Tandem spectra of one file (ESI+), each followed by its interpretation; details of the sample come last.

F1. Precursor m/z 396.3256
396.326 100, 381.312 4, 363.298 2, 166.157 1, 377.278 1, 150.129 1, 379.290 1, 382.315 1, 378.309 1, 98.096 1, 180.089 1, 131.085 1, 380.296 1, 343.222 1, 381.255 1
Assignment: Low-mass fragments fit 131.085 C10H11+, 98.096 C6H12N+. tR 3.2 min.

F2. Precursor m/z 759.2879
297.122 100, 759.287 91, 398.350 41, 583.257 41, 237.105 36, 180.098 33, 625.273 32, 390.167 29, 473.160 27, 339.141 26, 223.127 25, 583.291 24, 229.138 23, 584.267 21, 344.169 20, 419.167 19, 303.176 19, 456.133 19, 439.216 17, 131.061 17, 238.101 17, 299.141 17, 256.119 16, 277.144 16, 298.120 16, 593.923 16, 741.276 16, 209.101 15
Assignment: Neutral losses: H2O to 741.276, C6H8O6 to 583.257. tR 3.2 min.

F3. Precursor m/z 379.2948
361.286 100 [C22H37N2O2+ loss of H2O], 379.294 70 [C22H39N2O3+ precursor], 362.285 48, 147.079 26, 344.257 24 [C22H34NO2+ loss of H2O + NH3], 345.261 12, 245.186 11 [C12H25N2O3+], 273.183 11, 141.067 10, 133.099 10, 135.081 10, 175.075 9 [C11H11O2+], 117.074 9, 81.070 9 [C6H9+], 129.067 8, 185.137 8, 203.137 8 [C9H19N2O3+], 197.099 7, 363.298 7, 198.132 7, 137.138 7, 169.132 6 [C9H17N2O+], 119.089 6, 124.075 6 [C7H10NO+], 149.096 6 [C10H13O+], 79.056 6, 128.057 6, 191.157 6
Assignment: Ion formula probably C22H39N2O3+. tR 3.2 min.

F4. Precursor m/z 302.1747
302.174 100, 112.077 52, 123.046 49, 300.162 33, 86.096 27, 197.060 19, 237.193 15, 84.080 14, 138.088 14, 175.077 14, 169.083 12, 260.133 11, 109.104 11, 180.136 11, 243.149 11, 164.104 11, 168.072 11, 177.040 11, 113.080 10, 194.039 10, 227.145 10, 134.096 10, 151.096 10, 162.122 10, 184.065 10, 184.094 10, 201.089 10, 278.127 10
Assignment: C18H24NO3+; most likely C18H23NO3 as [M+H]+. No structure assigned. tR 3.2 min.

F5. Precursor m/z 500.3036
464.283 100 [C26H42NO4S+ loss of 2 H2O], 345.143 35, 126.021 19 [C2H8NO3S+], 373.174 19, 465.287 15, 498.250 15, 133.100 14 [C10H13+], 147.117 11 [C11H15+], 185.131 11 [C14H17+], 105.063 8, 180.101 8 [C10H14NO2+], 169.098 7, 339.273 7, 227.118 7, 211.124 7, 167.081 6, 109.099 6, 142.077 6, 157.098 6, 159.120 6 [C9H19S+], 185.106 6, 342.175 6, 142.026 6, 239.181 6 [C15H27S+], 452.221 6, 161.132 6 [C12H17+], 240.124 6 [C9H22NO4S+], 121.113 5
Assignment: Tentatively Taurodeoxycholic acid, CC(CCC(=O)NCCS(=O)(=O)O)C1CCC2C3CCC4CC(O)CCC4(C)C3CC(O)C12C or a related isomer (C26H45NO6S, [M+H]+). Class: Steroids and steroid derivatives. tR 3.2 min.
Candidates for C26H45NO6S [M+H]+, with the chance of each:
Taurodeoxycholic acid, CC(CCC(=O)NCCS(=O)(=O)O)C1CCC2C3CCC4CC(O)CCC4(C)C3CC(O)C12C 0.26
CC(CCC(=O)NCCS(=O)(=O)O)C1CCC2C1C(C)CC1C2C(O)CC2CC(O)CCC21C 0.09
Taurochenodeoxycholic acid, CC(CCC(=O)NCCS(=O)(=O)O)C1CCC2C3C(O)CC4CC(O)CCC4(C)C3CCC12C 0.04
other 0.61

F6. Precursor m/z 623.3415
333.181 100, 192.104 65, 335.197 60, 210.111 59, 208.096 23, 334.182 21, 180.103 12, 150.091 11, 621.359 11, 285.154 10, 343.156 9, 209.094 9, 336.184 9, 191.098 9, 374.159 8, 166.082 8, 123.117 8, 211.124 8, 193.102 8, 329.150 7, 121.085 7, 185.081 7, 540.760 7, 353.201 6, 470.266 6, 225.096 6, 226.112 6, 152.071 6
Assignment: Low-mass fragments fit 150.091 C9H12NO+, 123.117 C9H15+, 121.085 C5H13O3+. tR 3.3 min.

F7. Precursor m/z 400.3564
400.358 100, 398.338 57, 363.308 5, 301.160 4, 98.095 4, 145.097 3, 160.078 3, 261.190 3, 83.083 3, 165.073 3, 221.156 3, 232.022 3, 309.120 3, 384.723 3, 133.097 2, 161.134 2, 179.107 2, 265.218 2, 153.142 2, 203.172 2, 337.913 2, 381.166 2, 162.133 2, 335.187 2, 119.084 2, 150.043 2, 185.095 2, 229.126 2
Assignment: Ion formula probably C27H46NO+. This scan alone may not settle the call. tR 3.3 min.

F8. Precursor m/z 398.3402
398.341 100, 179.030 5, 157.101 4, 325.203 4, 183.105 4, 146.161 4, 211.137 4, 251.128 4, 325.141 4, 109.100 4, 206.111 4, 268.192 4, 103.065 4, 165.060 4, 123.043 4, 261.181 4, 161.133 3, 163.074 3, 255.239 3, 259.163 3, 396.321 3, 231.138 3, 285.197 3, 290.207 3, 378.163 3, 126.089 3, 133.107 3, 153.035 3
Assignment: Composition C27H44NO+; not identified further. This scan alone may not settle the call. tR 3.4 min.

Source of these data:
Source: Homo sapiens
Mass spectrometer: maXis
Material: feces
Extract: methanol-water (1:1)
Method: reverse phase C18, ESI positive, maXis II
Clinical group: healthy
Title: twin study
